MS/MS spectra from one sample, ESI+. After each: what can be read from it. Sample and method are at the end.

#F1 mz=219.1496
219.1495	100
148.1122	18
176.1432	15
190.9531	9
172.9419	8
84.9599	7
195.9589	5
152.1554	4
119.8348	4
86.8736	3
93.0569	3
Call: Neutral losses: HNCO to 176.1432. Ion formula probably C13H19N2O+. This scan alone may not settle the call. Eluted at 94 s.

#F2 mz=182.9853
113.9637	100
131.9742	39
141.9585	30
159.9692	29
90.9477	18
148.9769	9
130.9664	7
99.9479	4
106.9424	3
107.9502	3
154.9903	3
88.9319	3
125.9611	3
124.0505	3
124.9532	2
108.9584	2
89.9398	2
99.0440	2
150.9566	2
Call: Likely inorganic or metal-containing ion. Estimated probability 0.80. Eluted at 263 s.

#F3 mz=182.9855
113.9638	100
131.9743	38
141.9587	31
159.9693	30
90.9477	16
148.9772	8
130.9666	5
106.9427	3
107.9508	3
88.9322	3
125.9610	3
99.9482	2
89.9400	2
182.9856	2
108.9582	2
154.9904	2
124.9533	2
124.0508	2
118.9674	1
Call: Likely inorganic or metal-containing ion. Estimated probability 0.80. Eluted at 273 s.

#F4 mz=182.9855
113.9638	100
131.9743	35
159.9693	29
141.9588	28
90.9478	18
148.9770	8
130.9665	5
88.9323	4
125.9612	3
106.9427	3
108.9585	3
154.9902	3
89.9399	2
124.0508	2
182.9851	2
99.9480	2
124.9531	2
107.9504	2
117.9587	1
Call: Likely inorganic or metal-containing ion. Estimated probability 0.80. Eluted at 278 s.

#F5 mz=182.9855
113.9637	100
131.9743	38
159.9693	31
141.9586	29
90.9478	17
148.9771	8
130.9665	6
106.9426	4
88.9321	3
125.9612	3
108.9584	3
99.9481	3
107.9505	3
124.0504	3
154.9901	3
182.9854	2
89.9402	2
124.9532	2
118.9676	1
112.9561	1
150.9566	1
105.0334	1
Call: Likely inorganic or metal-containing ion. Estimated probability 0.80. Eluted at 283 s.

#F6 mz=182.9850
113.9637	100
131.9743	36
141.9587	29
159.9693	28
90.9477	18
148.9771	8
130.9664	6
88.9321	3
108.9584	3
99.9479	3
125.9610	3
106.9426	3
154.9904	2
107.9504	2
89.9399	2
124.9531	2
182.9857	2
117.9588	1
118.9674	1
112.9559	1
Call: Likely inorganic or metal-containing ion. Estimated probability 0.80. Eluted at 288 s.

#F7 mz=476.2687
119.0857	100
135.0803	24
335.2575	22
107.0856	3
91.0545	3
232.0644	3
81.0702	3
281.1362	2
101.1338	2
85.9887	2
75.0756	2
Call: By mass alone: 119.0857 C9H11+. Ranked ion formulas (unconfirmed): C23H42NO7S+ (82% of fragment height). Eluted at 290 s.

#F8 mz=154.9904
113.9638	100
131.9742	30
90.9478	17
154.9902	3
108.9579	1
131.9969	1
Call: Likely inorganic or metal-containing ion. Estimated probability 0.80. Eluted at 291 s.

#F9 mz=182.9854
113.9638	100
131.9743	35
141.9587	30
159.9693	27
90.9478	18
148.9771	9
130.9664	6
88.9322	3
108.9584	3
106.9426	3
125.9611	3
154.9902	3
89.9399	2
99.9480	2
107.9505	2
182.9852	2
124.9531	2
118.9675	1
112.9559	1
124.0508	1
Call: Likely inorganic or metal-containing ion. Estimated probability 0.80. Eluted at 294 s.

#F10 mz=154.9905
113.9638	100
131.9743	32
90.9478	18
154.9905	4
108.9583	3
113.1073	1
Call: Likely inorganic or metal-containing ion. Estimated probability 0.80. Eluted at 296 s.

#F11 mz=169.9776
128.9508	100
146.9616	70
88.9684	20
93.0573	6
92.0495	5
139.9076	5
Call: Likely inorganic or metal-containing ion. Estimated probability 0.80. Eluted at 298 s.

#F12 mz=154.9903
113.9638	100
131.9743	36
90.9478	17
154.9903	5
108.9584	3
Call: Likely inorganic or metal-containing ion. Estimated probability 0.80. Eluted at 301 s.

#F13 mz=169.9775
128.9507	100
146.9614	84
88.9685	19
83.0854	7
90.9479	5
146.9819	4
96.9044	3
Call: Likely inorganic or metal-containing ion. Estimated probability 0.80. Eluted at 303 s.

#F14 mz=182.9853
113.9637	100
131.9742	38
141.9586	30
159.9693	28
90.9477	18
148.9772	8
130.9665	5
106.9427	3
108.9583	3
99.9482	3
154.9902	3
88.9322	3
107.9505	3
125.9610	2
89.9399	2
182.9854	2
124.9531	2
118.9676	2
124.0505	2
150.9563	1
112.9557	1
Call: Likely inorganic or metal-containing ion. Estimated probability 0.80. Eluted at 304 s.

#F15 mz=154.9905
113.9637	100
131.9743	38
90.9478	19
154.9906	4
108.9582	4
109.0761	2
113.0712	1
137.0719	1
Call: Likely inorganic or metal-containing ion. Estimated probability 0.80. Eluted at 307 s.

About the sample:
Species: Cucumis melo
MS platform: Q Exactive
Sample metadata: treatment: uninoculated control; material: root
Study: bacterized plants
Keywords: Bacterized plants
Accession: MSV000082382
